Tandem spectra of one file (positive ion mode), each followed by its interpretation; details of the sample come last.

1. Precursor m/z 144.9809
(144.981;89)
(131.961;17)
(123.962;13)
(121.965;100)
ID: Reads as inorganic or metal-containing ion. Estimated probability 0.80. Retention time: 874 s.

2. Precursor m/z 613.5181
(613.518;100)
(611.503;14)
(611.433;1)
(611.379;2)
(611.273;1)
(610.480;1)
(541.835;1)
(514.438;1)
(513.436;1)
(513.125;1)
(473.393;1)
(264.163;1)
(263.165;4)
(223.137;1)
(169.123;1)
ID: Best ion formula, uncertain: C40H69O4+. This scan alone may not settle the call. Retention time: 874 s.

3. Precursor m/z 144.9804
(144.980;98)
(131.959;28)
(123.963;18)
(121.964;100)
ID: Reads as inorganic or metal-containing ion. Estimated probability 0.80. Retention time: 875 s.

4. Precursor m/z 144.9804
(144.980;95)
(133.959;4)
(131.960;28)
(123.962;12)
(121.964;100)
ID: Reads as inorganic or metal-containing ion. Estimated probability 0.80. Retention time: 876 s.

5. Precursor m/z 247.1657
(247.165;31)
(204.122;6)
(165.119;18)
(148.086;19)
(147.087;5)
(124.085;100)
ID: Best ion formula, uncertain: C12H19N6+. This scan alone may not settle the call. Some main peaks are unassigned, so the spectrum may be mixed. Retention time: 876 s.

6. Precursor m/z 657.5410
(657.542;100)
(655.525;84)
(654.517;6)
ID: The ion is C40H74NaO5+. Retention time: 876 s.

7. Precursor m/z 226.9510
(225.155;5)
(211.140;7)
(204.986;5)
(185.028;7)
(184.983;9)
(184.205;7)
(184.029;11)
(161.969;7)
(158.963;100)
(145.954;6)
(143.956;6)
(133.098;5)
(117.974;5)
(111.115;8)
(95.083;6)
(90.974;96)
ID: Reads as inorganic or metal-containing ion. Estimated probability 0.80. Retention time: 877 s.

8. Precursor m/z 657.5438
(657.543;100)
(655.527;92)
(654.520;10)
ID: Best ion formula, uncertain: C40H74NaO5+. This scan alone may not settle the call. Retention time: 877 s.

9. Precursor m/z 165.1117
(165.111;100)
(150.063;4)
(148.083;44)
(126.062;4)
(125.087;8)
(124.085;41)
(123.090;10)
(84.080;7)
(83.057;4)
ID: Best ion formula, uncertain: C6H14N4Na+. This scan alone may not settle the call. Estimated probability 0.56. Retention time: 879 s.

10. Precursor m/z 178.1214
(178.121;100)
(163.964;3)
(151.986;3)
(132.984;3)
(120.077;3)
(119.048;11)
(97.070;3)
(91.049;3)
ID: Neutral losses: C3H9N to 119.048. The ion is C11H16NO+. This scan alone may not settle the call. Retention time: 879 s.

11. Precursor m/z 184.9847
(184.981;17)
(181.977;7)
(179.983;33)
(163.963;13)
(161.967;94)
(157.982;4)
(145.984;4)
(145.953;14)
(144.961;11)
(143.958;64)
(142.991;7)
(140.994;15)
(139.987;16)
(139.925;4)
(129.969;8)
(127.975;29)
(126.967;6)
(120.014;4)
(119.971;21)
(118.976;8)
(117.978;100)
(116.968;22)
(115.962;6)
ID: Reads as inorganic or metal-containing ion. Estimated probability 0.80. Retention time: 880 s.

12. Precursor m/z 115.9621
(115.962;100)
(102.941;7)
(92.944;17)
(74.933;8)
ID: Reads as inorganic or metal-containing ion. This scan alone may not settle the call. Estimated probability 0.78. Retention time: 880 s.

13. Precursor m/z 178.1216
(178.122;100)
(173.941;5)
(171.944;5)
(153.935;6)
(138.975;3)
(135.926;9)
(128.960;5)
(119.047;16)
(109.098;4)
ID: Neutral losses: C3H9N to 119.047. The ion is C11H16NO+. This scan alone may not settle the call. Retention time: 881 s.

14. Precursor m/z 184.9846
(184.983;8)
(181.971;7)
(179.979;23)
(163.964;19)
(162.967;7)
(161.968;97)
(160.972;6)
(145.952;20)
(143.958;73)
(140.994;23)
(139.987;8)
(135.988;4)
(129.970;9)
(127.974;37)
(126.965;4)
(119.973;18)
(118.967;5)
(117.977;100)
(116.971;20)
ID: Reads as inorganic or metal-containing ion. Estimated probability 0.80. Retention time: 881 s.

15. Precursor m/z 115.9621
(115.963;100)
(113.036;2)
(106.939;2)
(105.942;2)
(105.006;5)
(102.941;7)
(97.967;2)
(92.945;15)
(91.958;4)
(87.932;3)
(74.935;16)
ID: Reads as inorganic or metal-containing ion. This scan alone may not settle the call. Estimated probability 0.75. Retention time: 882 s.

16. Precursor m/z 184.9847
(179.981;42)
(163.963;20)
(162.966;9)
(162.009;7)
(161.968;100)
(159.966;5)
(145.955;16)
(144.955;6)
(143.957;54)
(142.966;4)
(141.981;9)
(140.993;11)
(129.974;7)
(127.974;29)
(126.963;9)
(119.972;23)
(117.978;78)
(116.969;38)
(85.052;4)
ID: Reads as inorganic or metal-containing ion. Estimated probability 0.80. Retention time: 883 s.

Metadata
Organism or sample type: Mus musculus
MS platform: maXis
Study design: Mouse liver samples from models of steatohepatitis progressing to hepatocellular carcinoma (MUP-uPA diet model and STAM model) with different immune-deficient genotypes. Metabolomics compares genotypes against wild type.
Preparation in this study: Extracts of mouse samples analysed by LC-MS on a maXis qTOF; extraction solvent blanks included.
Run details: model: MUP-uPA; genotype: Iga knockout
Data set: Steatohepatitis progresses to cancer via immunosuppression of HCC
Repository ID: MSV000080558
